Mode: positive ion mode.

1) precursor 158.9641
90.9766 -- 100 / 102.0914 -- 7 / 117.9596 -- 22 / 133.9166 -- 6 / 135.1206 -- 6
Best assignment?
Likely inorganic or metal-containing ion. Eluted at 649 s.

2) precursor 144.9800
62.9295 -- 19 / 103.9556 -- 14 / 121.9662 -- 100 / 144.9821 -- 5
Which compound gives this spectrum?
Likely inorganic or metal-containing ion. A better scan would help confirm this. Eluted at 633 s.

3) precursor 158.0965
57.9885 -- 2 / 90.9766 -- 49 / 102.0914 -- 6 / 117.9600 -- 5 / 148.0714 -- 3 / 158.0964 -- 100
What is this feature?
Likely inorganic or metal-containing ion. A better scan would help confirm this. Eluted at 649 s.

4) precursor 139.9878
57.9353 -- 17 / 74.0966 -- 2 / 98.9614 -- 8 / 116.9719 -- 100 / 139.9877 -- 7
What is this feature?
Likely inorganic or metal-containing ion. Eluted at 654 s.

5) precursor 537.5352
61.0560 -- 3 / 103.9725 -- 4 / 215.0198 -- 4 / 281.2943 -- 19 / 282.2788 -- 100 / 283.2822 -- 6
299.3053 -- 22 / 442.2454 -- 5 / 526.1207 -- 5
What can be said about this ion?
[M+H]+ of C34H68N2O2; a weak lead is N-[2-(hexadecanoylamino)ethyl]hexadecanamide, CCCCCCCCCCCCCCCC(=O)NCCNC(=O)CCCCCCCCCCCCCCC or something close to it. Eluted at 640 s.
Peaks: m/z 299.3053 C18H39N2O+; m/z 282.2788 C18H36NO+; m/z 281.2943 C18H37N2+
Ranked candidates for C34H68N2O2 [M+H]+: N-[2-(hexadecanoylamino)ethyl]hexadecanamide, CCCCCCCCCCCCCCCC(=O)NCCNC(=O)CCCCCCCCCCCCCCC (0.67); something else (0.33)

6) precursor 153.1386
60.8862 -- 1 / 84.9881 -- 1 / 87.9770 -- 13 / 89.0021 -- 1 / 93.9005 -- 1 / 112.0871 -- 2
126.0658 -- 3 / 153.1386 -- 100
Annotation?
Tentative composition C9H17N2+. A better scan would help confirm this. Eluted at 661 s.

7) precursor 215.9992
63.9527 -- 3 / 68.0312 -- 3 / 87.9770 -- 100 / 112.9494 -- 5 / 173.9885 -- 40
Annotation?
Likely inorganic or metal-containing ion. Eluted at 653 s.

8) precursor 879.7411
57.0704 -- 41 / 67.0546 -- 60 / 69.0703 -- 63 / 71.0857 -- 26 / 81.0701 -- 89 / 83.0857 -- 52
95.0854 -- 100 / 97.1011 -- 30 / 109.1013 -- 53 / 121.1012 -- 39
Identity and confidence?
Likely formula C55H100O6 ([M+Na]+, ion C55H100NaO6+). Eluted at 647 s.
Peaks: m/z 121.1012 C9H13+; m/z 109.1013 C8H13+; m/z 97.1011 C7H13+; m/z 95.0854 C7H11+; m/z 83.0857 C6H11+; m/z 81.0701 C6H9+; m/z 71.0857 C5H11+; m/z 69.0703 C5H9+; m/z 67.0546 C5H7+; m/z 57.0704 C4H9+

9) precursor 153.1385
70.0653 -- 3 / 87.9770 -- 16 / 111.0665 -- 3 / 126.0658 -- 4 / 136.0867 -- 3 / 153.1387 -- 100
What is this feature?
Tentative composition C9H17N2+. A better scan would help confirm this. Eluted at 630 s.

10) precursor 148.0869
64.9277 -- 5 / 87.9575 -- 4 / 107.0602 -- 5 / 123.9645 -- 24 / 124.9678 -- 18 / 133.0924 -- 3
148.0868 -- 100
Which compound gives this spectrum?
Tentative composition C8H10N3+. Eluted at 634 s.

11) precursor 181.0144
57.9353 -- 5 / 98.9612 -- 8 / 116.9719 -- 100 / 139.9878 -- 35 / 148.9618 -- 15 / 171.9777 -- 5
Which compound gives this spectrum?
Likely inorganic or metal-containing ion. Eluted at 638 s.

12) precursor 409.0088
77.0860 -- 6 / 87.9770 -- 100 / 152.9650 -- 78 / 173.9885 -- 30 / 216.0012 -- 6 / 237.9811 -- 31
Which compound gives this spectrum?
Likely inorganic or metal-containing ion. Eluted at 655 s.

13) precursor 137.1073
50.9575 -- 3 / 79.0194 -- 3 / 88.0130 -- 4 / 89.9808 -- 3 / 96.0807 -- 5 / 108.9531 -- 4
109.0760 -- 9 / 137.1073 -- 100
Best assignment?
The ion is C8H13N2+. Eluted at 634 s.

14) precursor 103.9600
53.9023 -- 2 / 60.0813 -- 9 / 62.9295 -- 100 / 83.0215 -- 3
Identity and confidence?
Likely inorganic or metal-containing ion. A better scan would help confirm this. Eluted at 642 s.

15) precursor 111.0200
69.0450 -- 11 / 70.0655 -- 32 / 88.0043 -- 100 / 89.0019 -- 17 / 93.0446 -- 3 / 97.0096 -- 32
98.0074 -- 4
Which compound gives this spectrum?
Formula: undetermined. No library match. Eluted at 649 s.

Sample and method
Organism: Mus musculus
Acquired on: Q Exactive
Preparation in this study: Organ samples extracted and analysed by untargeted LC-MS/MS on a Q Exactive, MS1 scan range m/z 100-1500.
Sex: female
Material: heart
Dataset: ABX 3D Mouse Plates 22-28
